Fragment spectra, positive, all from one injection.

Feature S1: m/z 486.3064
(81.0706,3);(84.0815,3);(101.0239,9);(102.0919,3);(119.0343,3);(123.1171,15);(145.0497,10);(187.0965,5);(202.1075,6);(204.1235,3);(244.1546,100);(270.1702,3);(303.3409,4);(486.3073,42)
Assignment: Tentative composition C25H44NO8+. (p = 0.73). Elutes at 9.2 min.
Candidates for C25H43NO8 [M+H]+, with the chance of each: CC(C)OC(=O)CCC(=O)OCCN1C(C)(C)CC(OC(=O)CCC(=O)OC(C)C)CC1(C)C (in silico): 11% | none of these: 89%
Peak formulas, by exact mass: 101.0239: C4H5O3+ | 123.1171: C9H15+ | 145.0497: C6H9O4+ | 187.0965: C9H15O4+ | 202.1075: C9H16NO4+ | 244.1546: C12H22NO4+ | 486.3073: precursor

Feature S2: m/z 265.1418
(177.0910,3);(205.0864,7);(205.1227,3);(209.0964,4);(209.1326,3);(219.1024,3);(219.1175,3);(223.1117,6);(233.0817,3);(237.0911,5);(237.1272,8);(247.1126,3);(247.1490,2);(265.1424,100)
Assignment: Unknown. Elutes at 9.2 min.

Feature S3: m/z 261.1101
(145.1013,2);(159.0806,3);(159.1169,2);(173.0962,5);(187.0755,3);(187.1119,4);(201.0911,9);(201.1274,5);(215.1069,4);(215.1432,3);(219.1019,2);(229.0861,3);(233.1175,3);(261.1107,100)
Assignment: Tentative composition C13H18NaO4+. (p = 0.60). Elutes at 9.3 min.
Peak formulas, by exact mass: 145.1013: C11H13+ loss of C2H5NaO4 | 159.0806: C11H11O+ loss of C2H7NaO3 | 159.1169: C12H15+ loss of CH3NaO4 | 173.0962: C12H13O+ loss of CH5NaO3 | 187.0755: C12H11O2+ loss of CH7NaO2 | 187.1119: C13H15O+ loss of H3NaO3 | 201.0911: C13H13O2+ loss of H5NaO2 | 219.1019: C13H15O3+ loss of H3NaO | 261.1107: precursor

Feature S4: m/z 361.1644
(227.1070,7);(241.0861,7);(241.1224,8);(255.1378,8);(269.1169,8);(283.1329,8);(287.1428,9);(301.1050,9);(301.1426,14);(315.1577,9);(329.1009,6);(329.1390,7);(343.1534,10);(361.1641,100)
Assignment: Ion C20H25O6+, likely [M+H]+ of C20H24O6; structure open. (p = 0.88). Elutes at 9.3 min.
Peak formulas, by exact mass: 227.1070: C15H15O2+ loss of C5H10O4 | 241.0861: C15H13O3+ loss of C5H12O3 | 241.1224: C16H17O2+ loss of C4H8O4 | 255.1378: C17H19O2+ loss of C3H6O4 | 269.1169: C17H17O3+ loss of C3H8O3 | 283.1329: C18H19O3+ loss of C2H6O3 | 329.1390: C19H21O5+ loss of CH4O | 361.1641: precursor

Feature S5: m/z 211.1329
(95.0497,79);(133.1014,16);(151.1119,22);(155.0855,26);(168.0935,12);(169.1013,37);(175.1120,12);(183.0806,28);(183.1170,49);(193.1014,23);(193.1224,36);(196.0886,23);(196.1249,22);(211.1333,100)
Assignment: Ion C12H19O3+, likely [M+H]+ of C12H18O3; structure open. (p = 0.78). Elutes at 9.4 min.
Peak formulas, by exact mass: 95.0497: C6H7O+ loss of C6H12O2 | 133.1014: C10H13+ loss of C2H6O3 | 151.1119: C10H15O+ loss of C2H4O2 | 175.1120: C12H15O+ loss of 2 H2O | 193.1224: C12H17O2+ loss of H2O | 211.1333: precursor

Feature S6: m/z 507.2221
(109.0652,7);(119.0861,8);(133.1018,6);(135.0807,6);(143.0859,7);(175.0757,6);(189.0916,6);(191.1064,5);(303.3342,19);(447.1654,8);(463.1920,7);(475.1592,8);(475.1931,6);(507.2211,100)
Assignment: Tentative composition C26H35O10+. (p = 0.77). Elutes at 9.4 min.
Peak formulas, by exact mass: 109.0652: C7H9O+ | 119.0861: C9H11+ | 133.1018: C10H13+ | 135.0807: C9H11O+ | 143.0859: C11H11+ | 175.0757: C11H11O2+ | 189.0916: C12H13O2+ | 191.1064: C12H15O2+ | 447.1654: C23H27O9+ loss of C3H8O | 507.2211: precursor

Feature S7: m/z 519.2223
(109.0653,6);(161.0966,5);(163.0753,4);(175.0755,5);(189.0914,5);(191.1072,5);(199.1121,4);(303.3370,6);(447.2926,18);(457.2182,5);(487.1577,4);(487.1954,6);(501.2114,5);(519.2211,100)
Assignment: Tentative composition C27H35O10+. (p = 0.67). Elutes at 9.4 min.
Peak formulas, by exact mass: 109.0653: C7H9O+ | 161.0966: C11H13O+ | 163.0753: C10H11O2+ | 175.0755: C11H11O2+ | 189.0914: C12H13O2+ | 191.1072: C12H15O2+ | 199.1121: C14H15O+ | 501.2114: C27H33O9+ loss of H2O | 519.2211: precursor

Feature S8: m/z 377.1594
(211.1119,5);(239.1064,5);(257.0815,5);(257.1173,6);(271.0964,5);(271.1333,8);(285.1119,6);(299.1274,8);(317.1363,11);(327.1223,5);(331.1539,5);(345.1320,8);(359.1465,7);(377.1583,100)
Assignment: The ion is C20H25O7+. (p = 1.00). Elutes at 9.5 min.
Peak formulas, by exact mass: 211.1119: C15H15O+ loss of C5H10O6 | 239.1064: C16H15O2+ loss of C4H10O5 | 257.0815: C15H13O4+ loss of C5H12O3 | 257.1173: C16H17O3+ loss of C4H8O4 | 271.0964: C16H15O4+ loss of C4H10O3 | 271.1333: C17H19O3+ loss of C3H6O4 | 285.1119: C17H17O4+ loss of C3H8O3 | 327.1223: C19H19O5+ loss of CH6O2 | 331.1539: C19H23O5+ loss of CH2O2 | 377.1583: precursor

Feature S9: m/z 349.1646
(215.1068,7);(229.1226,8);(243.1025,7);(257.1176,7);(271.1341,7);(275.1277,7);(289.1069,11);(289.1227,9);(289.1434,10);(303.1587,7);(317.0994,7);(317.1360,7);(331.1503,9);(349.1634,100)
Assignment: Ion C19H25O6+, likely [M+H]+ of C19H24O6; structure open. (p = 0.83). Elutes at 9.5 min.
Peak formulas, by exact mass: 215.1068: C14H15O2+ loss of C5H10O4 | 229.1226: C15H17O2+ loss of C4H8O4 | 243.1025: C15H15O3+ loss of C4H10O3 | 257.1176: C16H17O3+ loss of C3H8O3 | 271.1341: C17H19O3+ loss of C2H6O3 | 275.1277: C16H19O4+ loss of C3H6O2 | 289.1069: C16H17O5+ loss of C3H8O | 289.1434: C17H21O4+ loss of C2H4O2 | 349.1634: precursor

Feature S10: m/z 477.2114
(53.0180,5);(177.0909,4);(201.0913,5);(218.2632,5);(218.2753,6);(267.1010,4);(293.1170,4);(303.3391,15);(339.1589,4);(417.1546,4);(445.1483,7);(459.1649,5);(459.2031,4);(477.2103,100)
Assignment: Tentative composition C25H33O9+. (p = 0.53). Elutes at 9.5 min.
Peak formulas, by exact mass: 177.0909: C11H13O2+ | 201.0913: C13H13O2+ | 339.1589: C21H23O4+ loss of C4H10O5 | 417.1546: C22H25O8+ loss of C3H8O | 459.2031: C25H31O8+ loss of H2O | 477.2103: precursor

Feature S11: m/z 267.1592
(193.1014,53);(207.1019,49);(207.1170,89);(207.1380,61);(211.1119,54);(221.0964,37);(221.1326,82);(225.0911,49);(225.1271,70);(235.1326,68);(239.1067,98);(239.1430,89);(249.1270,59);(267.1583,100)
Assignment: Tentative composition C15H23O4+. Another ion of the same compound would help confirm this. Elutes at 9.5 min.

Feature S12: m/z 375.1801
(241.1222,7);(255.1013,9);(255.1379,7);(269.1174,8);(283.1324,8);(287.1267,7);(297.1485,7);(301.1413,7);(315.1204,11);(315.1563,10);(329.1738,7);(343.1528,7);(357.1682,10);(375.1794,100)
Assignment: The ion is C21H27O6+. A better scan would help confirm this. (p = 0.93). Elutes at 9.5 min.
Peak formulas, by exact mass: 241.1222: C16H17O2+ loss of C5H10O4 | 255.1013: C16H15O3+ loss of C5H12O3 | 255.1379: C17H19O2+ loss of C4H8O4 | 269.1174: C17H17O3+ loss of C4H10O3 | 297.1485: C19H21O3+ loss of C2H6O3 | 375.1794: precursor

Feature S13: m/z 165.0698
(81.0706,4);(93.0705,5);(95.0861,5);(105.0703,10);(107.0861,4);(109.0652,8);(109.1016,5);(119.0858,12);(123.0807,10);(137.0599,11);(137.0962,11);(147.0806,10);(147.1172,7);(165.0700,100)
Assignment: No annotation. Elutes at 9.5 min.

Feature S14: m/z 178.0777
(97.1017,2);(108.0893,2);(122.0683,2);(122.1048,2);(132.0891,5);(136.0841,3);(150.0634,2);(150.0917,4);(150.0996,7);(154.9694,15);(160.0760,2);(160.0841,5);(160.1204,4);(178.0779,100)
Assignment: Unknown. Elutes at 9.5 min.

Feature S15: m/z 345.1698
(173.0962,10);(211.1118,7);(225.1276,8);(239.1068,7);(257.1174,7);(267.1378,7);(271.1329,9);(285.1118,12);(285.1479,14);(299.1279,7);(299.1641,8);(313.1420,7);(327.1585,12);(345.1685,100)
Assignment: Ion C20H25O5+, likely [M+H]+ of C20H24O5; structure open. (p = 0.83). Elutes at 9.6 min.
Peak formulas, by exact mass: 173.0962: C12H13O+ loss of C8H12O4 | 211.1118: C15H15O+ loss of C5H10O4 | 225.1276: C16H17O+ loss of C4H8O4 | 239.1068: C16H15O2+ loss of C4H10O3 | 257.1174: C16H17O3+ loss of C4H8O2 | 267.1378: C18H19O2+ loss of C2H6O3 | 271.1329: C17H19O3+ loss of C3H6O2 | 285.1118: C17H17O4+ loss of C3H8O | 299.1279: C18H19O4+ loss of C2H6O | 299.1641: C19H23O3+ loss of CH2O2 | 345.1685: precursor

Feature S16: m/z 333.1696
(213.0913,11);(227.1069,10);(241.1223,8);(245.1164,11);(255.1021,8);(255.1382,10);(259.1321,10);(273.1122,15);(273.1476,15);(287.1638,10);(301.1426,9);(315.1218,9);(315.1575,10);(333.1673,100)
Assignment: Mass differences fit CH2O2 to 287.1638. Elutes at 9.6 min.

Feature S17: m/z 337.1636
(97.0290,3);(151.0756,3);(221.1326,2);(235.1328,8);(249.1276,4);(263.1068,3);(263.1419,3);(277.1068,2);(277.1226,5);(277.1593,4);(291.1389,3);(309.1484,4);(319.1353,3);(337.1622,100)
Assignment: Fragments with one fitting formula: 97.0290 C5H5O2+. Elutes at 9.6 min.

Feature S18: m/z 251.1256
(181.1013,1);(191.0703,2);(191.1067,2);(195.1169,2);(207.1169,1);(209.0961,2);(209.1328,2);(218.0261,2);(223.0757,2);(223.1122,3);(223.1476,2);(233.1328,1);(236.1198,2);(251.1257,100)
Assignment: Ion C12H20NaO4+, likely [M+Na]+ of C12H20O4; structure open. Elutes at 9.7 min.

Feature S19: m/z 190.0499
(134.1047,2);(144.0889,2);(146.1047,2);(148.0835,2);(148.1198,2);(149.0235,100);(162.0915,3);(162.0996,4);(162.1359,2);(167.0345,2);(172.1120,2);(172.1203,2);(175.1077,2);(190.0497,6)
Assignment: Tentative composition C10H8NO3+. This spectrum alone may not be enough to confirm it. (p = 0.83). Elutes at 9.7 min.
Peak formulas, by exact mass: 149.0235: C8H5O3+ loss of C2H3N | 190.0497: precursor

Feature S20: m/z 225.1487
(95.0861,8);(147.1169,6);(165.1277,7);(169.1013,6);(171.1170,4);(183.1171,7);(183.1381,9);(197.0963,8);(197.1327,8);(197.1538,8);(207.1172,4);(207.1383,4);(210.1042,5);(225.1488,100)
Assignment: Ion C13H21O3+, likely [M+H]+ of C13H20O3; structure open. (p = 0.86). Elutes at 9.7 min.
Peak formulas, by exact mass: 95.0861: C7H11+ loss of C6H10O3 | 147.1169: C11H15+ loss of C2H6O3 | 165.1277: C11H17O+ loss of C2H4O2 | 171.1170: C13H15+ loss of 3 H2O | 183.1381: C11H19O2+ loss of C2H2O | 197.1538: C12H21O2+ loss of CO | 207.1383: C13H19O2+ loss of H2O | 225.1488: precursor

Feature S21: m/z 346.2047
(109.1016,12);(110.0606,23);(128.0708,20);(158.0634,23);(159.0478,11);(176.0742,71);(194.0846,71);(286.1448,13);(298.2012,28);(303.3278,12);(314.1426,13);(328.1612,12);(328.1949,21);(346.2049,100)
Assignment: Mass differences fit H2O to 328.1949, CH4S to 298.2012. Candidate ion formulas, none certain: C17H32NO4S+ 0.88. The first would be C17H31NO4S as [M+H]+. Under C17H32NO4S+: fragments: 328.1949 C17H30NO3S+, 298.2012 C16H28NO4+, 194.0846 C7H16NO3S+, 176.0742 C7H14NO2S+, 159.0478 C7H11O2S+, 158.0634 C7H12NOS+, 128.0708 C6H10NO2+, 110.0606 C6H8NO+, 109.1016 C8H13+. Elutes at 9.8 min.

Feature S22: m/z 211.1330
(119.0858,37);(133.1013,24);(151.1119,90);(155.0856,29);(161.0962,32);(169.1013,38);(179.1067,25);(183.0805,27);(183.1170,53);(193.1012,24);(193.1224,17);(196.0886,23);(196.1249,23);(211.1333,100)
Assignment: Ion C12H19O3+, likely [M+H]+ of C12H18O3; structure open. A better scan would help confirm this. (p = 0.73). Elutes at 9.8 min.
Peak formulas, by exact mass: 119.0858: C9H11+ loss of C3H8O3 | 133.1013: C10H13+ loss of C2H6O3 | 151.1119: C10H15O+ loss of C2H4O2 | 161.0962: C11H13O+ loss of CH6O2 | 179.1067: C11H15O2+ loss of CH4O | 193.1224: C12H17O2+ loss of H2O | 211.1333: precursor

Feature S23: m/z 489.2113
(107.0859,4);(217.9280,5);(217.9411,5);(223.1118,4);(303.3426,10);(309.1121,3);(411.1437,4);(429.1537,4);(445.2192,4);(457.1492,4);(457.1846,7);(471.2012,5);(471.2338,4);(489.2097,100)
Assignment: Mass differences fit H2O to 471.2012. Fragments with one fitting formula: 107.0859 C8H11+. Elutes at 9.8 min.

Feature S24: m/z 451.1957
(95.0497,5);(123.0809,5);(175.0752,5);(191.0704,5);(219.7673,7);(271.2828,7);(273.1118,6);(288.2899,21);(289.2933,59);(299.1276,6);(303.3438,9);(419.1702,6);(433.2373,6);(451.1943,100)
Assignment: Mass differences fit CH4O to 419.1702. Fragments with one fitting formula: 123.0809 C8H11O+, 95.0497 C6H7O+. Elutes at 9.9 min.

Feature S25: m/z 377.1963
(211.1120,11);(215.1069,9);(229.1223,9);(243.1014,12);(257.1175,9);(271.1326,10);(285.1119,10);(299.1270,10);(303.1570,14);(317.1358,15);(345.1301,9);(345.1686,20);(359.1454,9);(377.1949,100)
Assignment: Ion C21H29O6+, likely [M+H]+ of C21H28O6; structure open. (p = 0.83). Elutes at 10.0 min.
Peak formulas, by exact mass: 211.1120: C15H15O+ loss of C6H14O5 | 215.1069: C14H15O2+ loss of C7H14O4 | 229.1223: C15H17O2+ loss of C6H12O4 | 243.1014: C15H15O3+ loss of C6H14O3 | 257.1175: C16H17O3+ loss of C5H12O3 | 271.1326: C17H19O3+ loss of C4H10O3 | 377.1949: precursor

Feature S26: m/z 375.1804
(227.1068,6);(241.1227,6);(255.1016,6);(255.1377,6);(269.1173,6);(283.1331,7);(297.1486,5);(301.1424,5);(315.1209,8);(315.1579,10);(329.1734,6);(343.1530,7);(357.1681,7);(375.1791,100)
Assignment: Ion C21H27O6+, likely [M+H]+ of C21H26O6; structure open. (p = 0.72). Elutes at 10.0 min.
Peak formulas, by exact mass: 227.1068: C15H15O2+ loss of C6H12O4 | 241.1227: C16H17O2+ loss of C5H10O4 | 255.1016: C16H15O3+ loss of C5H12O3 | 255.1377: C17H19O2+ loss of C4H8O4 | 269.1173: C17H17O3+ loss of C4H10O3 | 283.1331: C18H19O3+ loss of C3H8O3 | 297.1486: C19H21O3+ loss of C2H6O3 | 375.1791: precursor

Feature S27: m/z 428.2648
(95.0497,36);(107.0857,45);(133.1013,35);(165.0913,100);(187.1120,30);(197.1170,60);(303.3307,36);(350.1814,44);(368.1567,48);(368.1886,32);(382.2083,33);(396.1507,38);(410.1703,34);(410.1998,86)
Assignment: Tentative composition C22H38NO7+. (p = 0.75). Elutes at 10.0 min.
Peak formulas, by exact mass: 95.0497: C6H7O+ | 107.0857: C8H11+ | 133.1013: C10H13+ | 165.0913: C10H13O2+ | 187.1120: C13H15O+ | 197.1170: C11H17O3+

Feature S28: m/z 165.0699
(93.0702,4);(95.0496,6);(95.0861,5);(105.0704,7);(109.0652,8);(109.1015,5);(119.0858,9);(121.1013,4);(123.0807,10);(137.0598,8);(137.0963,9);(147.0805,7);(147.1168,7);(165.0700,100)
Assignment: No annotation. Elutes at 10.0 min.

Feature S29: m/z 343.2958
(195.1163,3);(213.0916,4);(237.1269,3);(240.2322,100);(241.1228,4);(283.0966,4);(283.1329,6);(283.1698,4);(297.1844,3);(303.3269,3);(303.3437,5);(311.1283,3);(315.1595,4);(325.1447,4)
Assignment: Tentative composition C19H39N2O3+. A better scan would help confirm this. (p = 0.83). Elutes at 10.0 min.
Peak formulas, by exact mass: 240.2322: C15H30NO+ loss of C4H9NO2

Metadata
Listed for the study as a whole: Synechococcus, environmental samples
Mass spectrometer: Orbitrap QExactive HF
Preparation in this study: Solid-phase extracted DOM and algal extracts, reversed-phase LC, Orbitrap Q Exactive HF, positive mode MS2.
Sample: material: mixture of algal extract and marine DOM
Data set: DOM Interlab-LCMS 2021 - lab15
